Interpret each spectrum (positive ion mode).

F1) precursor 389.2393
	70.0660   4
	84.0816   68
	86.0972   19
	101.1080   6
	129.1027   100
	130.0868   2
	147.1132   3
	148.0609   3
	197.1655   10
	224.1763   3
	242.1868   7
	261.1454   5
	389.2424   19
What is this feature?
[M+H]+ of C17H32N4O6; a weak lead is Lys-Ile-Glu, CCC(C)C(NC(=O)C(N)CCCCN)C(=O)NC(CCC(=O)O)C(=O)O or something close to it. Class: Polypeptides. (p = 0.51). tR 0.7 min.
Ranked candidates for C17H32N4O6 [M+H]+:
- Lys-Ile-Glu, CCC(C)C(NC(=O)C(N)CCCCN)C(=O)NC(CCC(=O)O)C(=O)O (0.30)
- Lys-Leu-Glu, CC(C)CC(NC(=O)C(N)CCCCN)C(=O)NC(CCC(=O)O)C(=O)O (0.11)
- not listed (0.59)
Assigned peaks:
- 389.2424 precursor
- 261.1454 C11H21N2O5+
- 242.1868 C12H24N3O2+
- 197.1655 C11H21N2O+
- 129.1027 C6H13N2O+
- 101.1080 C5H13N2+
- 86.0972 C5H12N+
- 84.0816 C5H10N+

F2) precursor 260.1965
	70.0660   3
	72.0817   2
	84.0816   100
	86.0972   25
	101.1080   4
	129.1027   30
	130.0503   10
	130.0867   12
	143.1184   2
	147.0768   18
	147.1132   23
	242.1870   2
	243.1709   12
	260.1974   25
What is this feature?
[M+H]+ of C12H25N3O3; a weak lead is H-Lys-Leu-OH, CC(C)CC(NC(=O)C(N)CCCCN)C(=O)O or something close to it. Class: Carboxylic acids and derivatives. (p = 0.57). tR 0.7 min.
Ranked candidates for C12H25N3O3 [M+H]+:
- H-Lys-Leu-OH, CC(C)CC(NC(=O)C(N)CCCCN)C(=O)O (0.57)
- Lysyl-Isoleucine, CCC(C)C(NC(=O)C(N)CCCCN)C(=O)O (0.04)
- not listed (0.39)
Assigned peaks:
- 260.1974 precursor
- 243.1709 C12H23N2O3+ (loss of NH3)
- 147.1132 C6H15N2O2+
- 147.0768 C5H11N2O3+
- 130.0867 C6H12NO2+
- 130.0503 C5H8NO3+
- 129.1027 C6H13N2O+
- 101.1080 C5H13N2+
- 86.0972 C5H12N+
- 84.0816 C5H10N+

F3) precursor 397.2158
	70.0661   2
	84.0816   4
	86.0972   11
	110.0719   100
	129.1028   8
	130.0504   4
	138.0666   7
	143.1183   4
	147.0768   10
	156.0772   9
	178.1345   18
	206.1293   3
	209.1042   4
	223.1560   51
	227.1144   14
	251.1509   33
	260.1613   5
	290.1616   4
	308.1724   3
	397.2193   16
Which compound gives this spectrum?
Best ion formula, uncertain: C15H30N6NaO5+. Another ion of the same compound would help confirm this. (p = 0.74). tR 0.7 min.
Assigned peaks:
- 397.2193 precursor
- 251.1509 C12H19N4O2+
- 227.1144 C9H15N4O3+
- 178.1345 C10H16N3+
- 156.0772 C6H10N3O2+
- 147.0768 C5H11N2O3+
- 138.0666 C6H8N3O+
- 129.1028 C6H13N2O+
- 110.0719 C5H8N3+
- 86.0972 C5H12N+
- 84.0816 C5H10N+

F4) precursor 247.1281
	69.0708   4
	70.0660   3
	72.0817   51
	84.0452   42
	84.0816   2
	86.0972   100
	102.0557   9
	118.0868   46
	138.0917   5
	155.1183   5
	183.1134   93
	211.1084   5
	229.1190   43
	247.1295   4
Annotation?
[M+H]+ of C10H18N2O5; a weak lead is H-glu-val-oh, CC(C)C(NC(=O)C(N)CCC(=O)O)C(=O)O or something close to it. Class: Carboxylic acids and derivatives. (p = 0.65). tR 0.8 min.
Ranked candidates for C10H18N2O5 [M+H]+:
- H-glu-val-oh, CC(C)C(NC(=O)C(N)CCC(=O)O)C(=O)O (0.65)
- gamma-glutamylvaline, CC(C)C(NC(=O)CCC(N)C(=O)O)C(=O)O (0.04)
- not listed (0.31)
Assigned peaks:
- 247.1295 precursor
- 229.1190 C10H17N2O4+ (loss of H2O)
- 211.1084 C10H15N2O3+ (loss of 2 H2O)
- 183.1134 C9H15N2O2+ (loss of CH2O2 + H2O)
- 155.1183 C8H15N2O+ (loss of C2H4O4)
- 138.0917 C8H12NO+
- 118.0868 C5H12NO2+
- 102.0557 C4H8NO2+
- 86.0972 C5H12N+
- 84.0452 C4H6NO+
- 72.0817 C4H10N+

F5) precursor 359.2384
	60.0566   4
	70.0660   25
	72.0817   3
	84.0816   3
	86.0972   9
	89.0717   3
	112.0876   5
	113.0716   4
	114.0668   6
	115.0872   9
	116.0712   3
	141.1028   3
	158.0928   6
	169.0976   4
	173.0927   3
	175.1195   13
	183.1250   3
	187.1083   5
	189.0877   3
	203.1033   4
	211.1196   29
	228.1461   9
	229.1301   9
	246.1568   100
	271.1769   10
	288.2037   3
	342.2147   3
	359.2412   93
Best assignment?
[M+H]+ of C15H30N6O4; a weak lead is alanylisoleucylarginine, CCC(C)C(NC(=O)C(C)N)C(=O)NC(CCCN=C(N)N)C(=O)O or something close to it. (p = 0.51). tR 0.9 min.
Assigned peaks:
- 359.2412 precursor
- 271.1769 C12H23N4O3+ (loss of C3H8N2O)
- 246.1568 C9H20N5O3+
- 229.1301 C9H17N4O3+
- 228.1461 C9H18N5O2+
- 211.1196 C9H15N4O2+
- 203.1033 C8H15N2O4+
- 187.1083 C8H15N2O3+
- 175.1195 C6H15N4O2+
- 158.0928 C6H12N3O2+
- 115.0872 C5H11N2O+
- 114.0668 C4H8N3O+
- 113.0716 C5H9N2O+
- 112.0876 C5H10N3+
- 86.0972 C5H12N+
- 70.0660 C4H8N+

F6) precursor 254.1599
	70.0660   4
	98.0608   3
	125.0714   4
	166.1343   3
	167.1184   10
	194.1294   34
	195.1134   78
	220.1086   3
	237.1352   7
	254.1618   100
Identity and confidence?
[M+H]+ of C11H19N5O2; a weak lead is Verpacamide A, NC(N)=NCCCC1NC(=O)C2CCCN2C1=O or something close to it. Class: Carboxylic acids and derivatives. (p = 0.60). tR 0.9 min.
Ranked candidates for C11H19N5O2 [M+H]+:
- Verpacamide A, NC(N)=NCCCC1NC(=O)C2CCCN2C1=O (0.60)
- not listed (0.40)
Assigned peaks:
- 254.1618 precursor
- 237.1352 C11H17N4O2+ (loss of NH3)
- 195.1134 C10H15N2O2+ (loss of CH5N3)
- 194.1294 C10H16N3O+ (loss of CH4N2O)
- 167.1184 C9H15N2O+ (loss of C2H5N3O)
- 166.1343 C9H16N3+ (loss of C2H4N2O2)
- 125.0714 C6H9N2O+
- 70.0660 C4H8N+

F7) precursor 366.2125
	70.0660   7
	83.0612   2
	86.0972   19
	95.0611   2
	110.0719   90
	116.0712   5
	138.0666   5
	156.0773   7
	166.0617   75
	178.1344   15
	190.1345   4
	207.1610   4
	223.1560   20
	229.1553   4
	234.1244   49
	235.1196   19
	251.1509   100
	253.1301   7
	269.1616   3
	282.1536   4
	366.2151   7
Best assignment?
[M+H]+ of C17H27N5O4; a weak lead is CC(C)CC(N)C(=O)NC(Cc1cnc[nH]1)C(=O)N1CCCC1C(=O)O or something close to it. (p = 0.53). tR 0.9 min.
Ranked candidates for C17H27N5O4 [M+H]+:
- CC(C)CC(N)C(=O)NC(Cc1cnc[nH]1)C(=O)N1CCCC1C(=O)O (0.39)
- CCC(C)C(N)C(=O)NC(Cc1cnc[nH]1)C(=O)N1CCCC1C(=O)O (0.17)
- not listed (0.44)
Assigned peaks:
- 366.2151 precursor
- 253.1301 C11H17N4O3+
- 251.1509 C12H19N4O2+
- 235.1196 C11H15N4O2+
- 234.1244 C12H16N3O2+
- 229.1553 C11H21N2O3+
- 223.1560 C11H19N4O+
- 178.1344 C10H16N3+
- 166.0617 C7H8N3O2+
- 156.0773 C6H10N3O2+
- 138.0666 C6H8N3O+
- 116.0712 C5H10NO2+
- 110.0719 C5H8N3+
- 86.0972 C5H12N+
- 70.0660 C4H8N+

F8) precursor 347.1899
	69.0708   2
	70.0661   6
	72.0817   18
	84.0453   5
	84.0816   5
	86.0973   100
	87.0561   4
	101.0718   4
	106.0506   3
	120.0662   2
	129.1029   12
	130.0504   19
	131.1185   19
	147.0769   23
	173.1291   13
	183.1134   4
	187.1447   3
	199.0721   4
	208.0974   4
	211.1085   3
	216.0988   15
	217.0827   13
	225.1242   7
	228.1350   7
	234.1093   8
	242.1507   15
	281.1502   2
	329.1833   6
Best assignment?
[M+H]+ of C14H26N4O6; a weak lead is Ile-Gln-Ser, CCC(C)C(N)C(=O)NC(CCC(N)=O)C(=O)NC(CO)C(=O)O or something close to it. Class: Polypeptides. (p = 0.51). tR 0.9 min.
Ranked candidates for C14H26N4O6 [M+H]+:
- Ile-Gln-Ser, CCC(C)C(N)C(=O)NC(CCC(N)=O)C(=O)NC(CO)C(=O)O (0.20)
- Leu-Gln-Ser, CC(C)CC(N)C(=O)NC(CCC(N)=O)C(=O)NC(CO)C(=O)O (0.12)
- not listed (0.68)
Assigned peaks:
- 329.1833 C14H25N4O5+ (loss of H2O)
- 242.1507 C11H20N3O3+
- 234.1093 C8H16N3O5+
- 228.1350 C10H18N3O3+
- 225.1242 C11H17N2O3+
- 217.0827 C8H13N2O5+
- 216.0988 C8H14N3O4+
- 208.0974 C11H14NO3+
- 199.0721 C8H11N2O4+
- 183.1134 C9H15N2O2+
- 173.1291 C8H17N2O2+
- 147.0769 C5H11N2O3+
- 131.1185 C6H15N2O+
- 130.0504 C5H8NO3+
- 129.1029 C6H13N2O+
- 87.0561 C3H7N2O+
- 86.0973 C5H12N+
- 84.0816 C5H10N+
- 84.0453 C4H6NO+
- 72.0817 C4H10N+
- 70.0661 C4H8N+

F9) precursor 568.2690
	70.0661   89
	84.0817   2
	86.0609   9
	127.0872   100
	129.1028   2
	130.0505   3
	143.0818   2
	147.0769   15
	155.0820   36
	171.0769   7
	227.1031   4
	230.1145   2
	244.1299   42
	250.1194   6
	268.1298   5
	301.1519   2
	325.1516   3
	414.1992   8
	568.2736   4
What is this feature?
Ion C24H38N7O9+, likely [M+H]+ of C24H37N7O9; structure open. Class: Polypeptides. This scan alone may not settle the call. (p = 0.90). tR 0.9 min.
Ranked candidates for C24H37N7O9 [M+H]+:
- CC(NC(=O)C1CCCN1C(=O)CNC(=O)C1CC(O)CN1C(=O)C1CCCN1C(=O)CN)C(=O)NCC(=O)O (in silico) (0.14)
- not listed (0.86)
Assigned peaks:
- 568.2736 precursor
- 414.1992 C17H28N5O7+
- 250.1194 C12H16N3O3+
- 171.0769 C7H11N2O3+
- 155.0820 C7H11N2O2+
- 147.0769 C5H11N2O3+
- 127.0872 C6H11N2O+
- 86.0609 C4H8NO+
- 70.0661 C4H8N+

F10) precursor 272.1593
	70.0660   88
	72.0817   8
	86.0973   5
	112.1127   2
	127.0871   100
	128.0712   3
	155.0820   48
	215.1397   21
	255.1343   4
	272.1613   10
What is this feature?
[M+H]+ of C12H21N3O4; a weak lead is Gly-Pro-Val, CC(C)C(NC(=O)C1CCCN1C(=O)CN)C(=O)O or something close to it. Class: Polypeptides. (p = 0.58). tR 0.9 min.
Ranked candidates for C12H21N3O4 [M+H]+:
- Gly-Pro-Val, CC(C)C(NC(=O)C1CCCN1C(=O)CN)C(=O)O (0.58)
- not listed (0.42)
Assigned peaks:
- 272.1613 precursor
- 255.1343 C12H19N2O4+ (loss of NH3)
- 215.1397 C10H19N2O3+ (loss of C2H3NO)
- 155.0820 C7H11N2O2+
- 127.0871 C6H11N2O+
- 86.0973 C5H12N+
- 72.0817 C4H10N+
- 70.0660 C4H8N+

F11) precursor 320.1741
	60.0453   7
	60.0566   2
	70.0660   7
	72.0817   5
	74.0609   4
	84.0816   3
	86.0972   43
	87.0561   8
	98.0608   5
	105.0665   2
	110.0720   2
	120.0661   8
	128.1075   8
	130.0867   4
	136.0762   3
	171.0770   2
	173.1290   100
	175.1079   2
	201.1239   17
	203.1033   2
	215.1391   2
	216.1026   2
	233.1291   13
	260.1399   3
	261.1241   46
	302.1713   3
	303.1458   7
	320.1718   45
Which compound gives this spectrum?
Ion C15H22N5O3+, likely [M+H]+ of C15H21N5O3; structure open. This scan alone may not settle the call. (p = 0.73). tR 1.0 min.
Ranked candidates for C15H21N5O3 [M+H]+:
- N=C(N)NCCCC1NC(=O)C(Cc2ccc(O)cc2)NC1=O (0.50)
- not listed (0.50)
Assigned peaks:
- 320.1718 precursor
- 303.1458 C15H19N4O3+ (loss of NH3)
- 261.1241 C14H17N2O3+ (loss of CH5N3)
- 233.1291 C13H17N2O2+ (loss of C2H5N3O)
- 201.1239 C9H17N2O3+
- 173.1290 C8H17N2O2+
- 130.0867 C6H12NO2+
- 128.1075 C7H14NO+
- 120.0661 C4H10NO3+
- 98.0608 C5H8NO+
- 87.0561 C3H7N2O+
- 86.0972 C5H12N+
- 72.0817 C4H10N+
- 70.0660 C4H8N+
- 60.0453 C2H6NO+

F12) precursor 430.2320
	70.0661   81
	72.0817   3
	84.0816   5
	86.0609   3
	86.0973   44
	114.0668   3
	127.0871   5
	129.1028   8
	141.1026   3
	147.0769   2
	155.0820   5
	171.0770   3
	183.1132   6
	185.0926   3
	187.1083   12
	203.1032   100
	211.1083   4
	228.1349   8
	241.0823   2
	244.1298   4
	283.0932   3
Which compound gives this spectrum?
Ion C18H32N5O7+, likely [M+H]+ of C18H31N5O7; structure open. Class: Polypeptides. This scan alone may not settle the call. (p = 0.88). tR 1.0 min.
Ranked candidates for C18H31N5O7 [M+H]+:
- CCC(C)C(N)C(=O)NC(CC(N)=O)C(=O)N1CCCC1C(=O)NC(CO)C(=O)O (in silico) (0.12)
- not listed (0.88)
Assigned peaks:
- 228.1349 C10H18N3O3+
- 211.1083 C10H15N2O3+
- 203.1032 C8H15N2O4+
- 187.1083 C8H15N2O3+
- 183.1132 C9H15N2O2+
- 155.0820 C7H11N2O2+
- 129.1028 C6H13N2O+
- 127.0871 C6H11N2O+
- 86.0973 C5H12N+
- 84.0816 C5H10N+
- 70.0661 C4H8N+

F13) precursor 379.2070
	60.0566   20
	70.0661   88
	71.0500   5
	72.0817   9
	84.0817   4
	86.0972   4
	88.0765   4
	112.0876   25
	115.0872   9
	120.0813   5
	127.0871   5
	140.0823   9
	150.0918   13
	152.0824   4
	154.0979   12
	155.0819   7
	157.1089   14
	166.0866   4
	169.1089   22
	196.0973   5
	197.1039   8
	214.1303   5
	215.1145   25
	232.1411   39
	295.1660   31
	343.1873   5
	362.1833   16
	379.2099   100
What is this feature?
Likely Arg-Gly-Phe, NC(N)=NCCCC(N)C(=O)NCC(=O)NC(Cc1ccccc1)C(=O)O or a close isomer (C17H26N6O4, [M+H]+). Class: Polypeptides. (p = 0.72). tR 1.0 min.
Ranked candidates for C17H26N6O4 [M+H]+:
- Arg-Gly-Phe, NC(N)=NCCCC(N)C(=O)NCC(=O)NC(Cc1ccccc1)C(=O)O (0.72)
- not listed (0.28)
Assigned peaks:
- 379.2099 precursor
- 362.1833 C17H24N5O4+ (loss of NH3)
- 343.1873 C17H23N6O2+ (loss of 2 H2O)
- 232.1411 C8H18N5O3+
- 215.1145 C8H15N4O3+
- 214.1303 C8H16N5O2+
- 197.1039 C8H13N4O2+
- 196.0973 C10H14NO3+
- 169.1089 C7H13N4O+
- 166.0866 C9H12NO2+
- 157.1089 C6H13N4O+
- 155.0819 C7H11N2O2+
- 154.0979 C7H12N3O+
- 152.0824 C7H10N3O+
- 150.0918 C9H12NO+
- 140.0823 C6H10N3O+
- 127.0871 C6H11N2O+
- 120.0813 C8H10N+
- 115.0872 C5H11N2O+
- 112.0876 C5H10N3+
- 88.0765 C4H10NO+
- 86.0972 C5H12N+
- 84.0817 C5H10N+
- 72.0817 C4H10N+
- 71.0500 C4H7O+
- 70.0661 C4H8N+

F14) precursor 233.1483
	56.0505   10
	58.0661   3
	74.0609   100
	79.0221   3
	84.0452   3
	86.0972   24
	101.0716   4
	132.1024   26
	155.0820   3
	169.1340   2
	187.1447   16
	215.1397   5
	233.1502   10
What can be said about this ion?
Ion C10H21N2O4+, likely [M+H]+ of C10H20N2O4; structure open. Class: Carboxylic acids and derivatives. (p = 0.99). tR 1.0 min.
Ranked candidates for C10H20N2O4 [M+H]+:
- Threonylleucine, CC(C)CC(NC(=O)C(N)C(C)O)C(=O)O (0.30)
- Thr-Ile, CCC(C)C(NC(=O)C(N)C(C)O)C(=O)O (0.10)
- not listed (0.60)
Assigned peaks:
- 233.1502 precursor
- 215.1397 C10H19N2O3+ (loss of H2O)
- 187.1447 C9H19N2O2+ (loss of CH2O2)
- 132.1024 C6H14NO2+
- 86.0972 C5H12N+
- 74.0609 C3H8NO+
- 56.0505 C3H6N+

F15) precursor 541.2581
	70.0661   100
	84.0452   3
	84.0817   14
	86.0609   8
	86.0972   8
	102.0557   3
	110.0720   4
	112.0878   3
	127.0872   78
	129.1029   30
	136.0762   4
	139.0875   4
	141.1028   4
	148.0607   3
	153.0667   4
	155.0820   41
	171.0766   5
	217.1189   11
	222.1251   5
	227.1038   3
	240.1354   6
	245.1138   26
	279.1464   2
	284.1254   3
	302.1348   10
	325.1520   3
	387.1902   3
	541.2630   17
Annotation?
Best ion formula, uncertain: C23H37N6O9+. (p = 0.54). tR 1.0 min.
Assigned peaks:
- 541.2630 precursor
- 302.1348 C12H20N3O6+
- 240.1354 C11H18N3O3+
- 222.1251 C11H16N3O2+
- 171.0766 C7H11N2O3+
- 155.0820 C7H11N2O2+
- 139.0875 C7H11N2O+
- 129.1029 C6H13N2O+
- 127.0872 C6H11N2O+
- 110.0720 C5H8N3+
- 86.0972 C5H12N+
- 86.0609 C4H8NO+
- 84.0817 C5H10N+
- 70.0661 C4H8N+

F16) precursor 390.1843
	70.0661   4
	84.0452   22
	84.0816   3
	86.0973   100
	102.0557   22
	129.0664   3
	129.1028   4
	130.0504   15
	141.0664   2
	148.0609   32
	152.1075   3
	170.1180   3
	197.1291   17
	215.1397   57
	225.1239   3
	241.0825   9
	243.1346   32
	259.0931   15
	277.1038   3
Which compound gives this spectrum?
[M+H]+ of C16H27N3O8; a weak lead is Leu-Glu-Glu, CC(C)CC(N)C(=O)NC(CCC(=O)O)C(=O)NC(CCC(=O)O)C(=O)O or something close to it. Class: Polypeptides. (p = 0.52). tR 1.1 min.
Ranked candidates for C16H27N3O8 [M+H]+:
- Leu-Glu-Glu, CC(C)CC(N)C(=O)NC(CCC(=O)O)C(=O)NC(CCC(=O)O)C(=O)O (0.40)
- Ile-Glu-Glu, CCC(C)C(N)C(=O)NC(CCC(=O)O)C(=O)NC(CCC(=O)O)C(=O)O (0.06)
- not listed (0.54)
Assigned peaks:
- 259.0931 C10H15N2O6+
- 243.1346 C11H19N2O4+
- 241.0825 C10H13N2O5+
- 215.1397 C10H19N2O3+
- 197.1291 C10H17N2O2+
- 148.0609 C5H10NO4+
- 130.0504 C5H8NO3+
- 102.0557 C4H8NO2+
- 86.0973 C5H12N+
- 84.0452 C4H6NO+

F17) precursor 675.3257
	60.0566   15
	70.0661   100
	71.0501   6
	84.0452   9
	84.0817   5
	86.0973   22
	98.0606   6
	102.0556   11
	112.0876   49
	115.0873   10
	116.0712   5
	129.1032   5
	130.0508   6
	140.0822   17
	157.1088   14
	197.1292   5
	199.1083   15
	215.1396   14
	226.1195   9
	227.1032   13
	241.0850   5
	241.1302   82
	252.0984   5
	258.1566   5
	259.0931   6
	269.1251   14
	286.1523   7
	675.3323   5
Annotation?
[M+H]+ of C27H46N8O12; a weak lead is CC(C)CC(NC(=O)C(CCC(=O)O)NC(=O)C(N)CCCN=C(N)N)C(=O)NC(CCC(=O)O)C(=O)NC(CCC(=O)O)C(=O)O or something close to it. Class: Polypeptides. (p = 0.50). tR 1.1 min.
Assigned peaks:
- 675.3323 precursor
- 258.1566 C10H20N5O3+
- 226.1195 C10H16N3O3+
- 215.1396 C10H19N2O3+
- 199.1083 C9H15N2O3+
- 197.1292 C10H17N2O2+
- 157.1088 C6H13N4O+
- 140.0822 C6H10N3O+
- 130.0508 C5H8NO3+
- 129.1032 C6H13N2O+
- 116.0712 C5H10NO2+
- 115.0873 C5H11N2O+
- 112.0876 C5H10N3+
- 102.0556 C4H8NO2+
- 98.0606 C5H8NO+
- 86.0973 C5H12N+
- 84.0817 C5H10N+
- 84.0452 C4H6NO+
- 71.0501 C4H7O+
- 70.0661 C4H8N+

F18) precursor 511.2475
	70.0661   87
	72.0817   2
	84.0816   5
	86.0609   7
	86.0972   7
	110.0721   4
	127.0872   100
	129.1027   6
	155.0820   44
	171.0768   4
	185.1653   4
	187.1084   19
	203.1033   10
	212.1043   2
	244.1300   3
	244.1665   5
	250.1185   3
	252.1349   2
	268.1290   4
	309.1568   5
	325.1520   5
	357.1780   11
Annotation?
[M+H]+ of C22H34N6O8; a weak lead is CC(NC(=O)C1CCCN1C(=O)CNC(=O)C1CC(O)CN1C(=O)C1CCCN1C(=O)CN)C(=O)O or something close to it. Class: Polypeptides. (p = 0.63). tR 1.1 min.
Ranked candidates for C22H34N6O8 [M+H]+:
- CC(NC(=O)C1CCCN1C(=O)CNC(=O)C1CC(O)CN1C(=O)C1CCCN1C(=O)CN)C(=O)O (0.63)
- not listed (0.37)
Assigned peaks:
- 357.1780 C15H25N4O6+
- 325.1520 C14H21N4O5+
- 244.1665 C11H22N3O3+
- 187.1084 C8H15N2O3+
- 171.0768 C7H11N2O3+
- 155.0820 C7H11N2O2+
- 129.1027 C6H13N2O+
- 127.0872 C6H11N2O+
- 110.0721 C5H8N3+
- 86.0972 C5H12N+
- 86.0609 C4H8NO+
- 84.0816 C5H10N+
- 70.0661 C4H8N+

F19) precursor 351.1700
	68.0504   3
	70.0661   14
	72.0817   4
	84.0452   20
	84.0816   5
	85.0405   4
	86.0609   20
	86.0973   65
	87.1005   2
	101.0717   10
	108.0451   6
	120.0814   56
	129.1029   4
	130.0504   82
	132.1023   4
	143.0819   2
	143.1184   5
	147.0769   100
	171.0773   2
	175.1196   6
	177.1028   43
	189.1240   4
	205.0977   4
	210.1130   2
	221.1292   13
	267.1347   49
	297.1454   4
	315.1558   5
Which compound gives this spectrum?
Low-mass fragments fit 130.0504 C5H8NO3+, 120.0814 C8H10N+, 101.0717 C4H9N2O+, 86.0973 C5H12N+, 86.0609 C4H8NO+, 84.0452 C4H6NO+, 70.0661 C4H8N+. Tentative formulas, best first: C21H23N2O3+ 0.50. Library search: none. tR 1.1 min.

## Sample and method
Source: Akkermansia muciniphila
Mass spectrometer: Q Exactive
Preparation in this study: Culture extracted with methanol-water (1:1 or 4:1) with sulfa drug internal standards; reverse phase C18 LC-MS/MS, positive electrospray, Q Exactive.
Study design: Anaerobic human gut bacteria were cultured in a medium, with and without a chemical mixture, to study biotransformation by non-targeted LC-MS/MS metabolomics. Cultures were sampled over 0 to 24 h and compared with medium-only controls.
This injection: treatment: chemical mixture added; extract: methanol-water 1:1; time: 6 h; strain: ATCC BAA-835; method: C18 reverse phase, positive ESI, Q Exactive
Dataset: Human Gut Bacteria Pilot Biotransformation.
Keywords: biotransformation, hamburger
